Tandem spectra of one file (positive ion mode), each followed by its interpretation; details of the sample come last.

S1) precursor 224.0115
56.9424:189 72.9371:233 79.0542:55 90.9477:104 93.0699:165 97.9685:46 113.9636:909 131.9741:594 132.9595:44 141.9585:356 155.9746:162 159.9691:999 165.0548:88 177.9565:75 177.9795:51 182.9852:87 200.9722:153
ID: Likely inorganic or metal-containing ion. Estimated probability 0.80. Retention time: 9.5 min.

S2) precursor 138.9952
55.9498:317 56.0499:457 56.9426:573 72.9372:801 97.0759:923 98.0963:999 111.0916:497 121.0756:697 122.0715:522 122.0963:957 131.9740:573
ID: Probably not a sample metabolite as such: iron adduct ion, FeC4H7N2+. A better scan would help confirm this. Estimated probability 0.91. Retention time: 9.5 min.

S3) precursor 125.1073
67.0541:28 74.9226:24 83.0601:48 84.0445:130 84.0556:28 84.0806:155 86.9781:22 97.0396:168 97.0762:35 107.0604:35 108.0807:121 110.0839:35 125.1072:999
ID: Ion formula C7H13N2+; adduct and structure open. Retention time: 9.6 min.

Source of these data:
Organism or sample type: Mus musculus
MS platform: Q Exactive
Material: kidney
Genotype: Baat knockout
Extract: 70% methanol
Dataset: BAAT knockout mouse metabolome
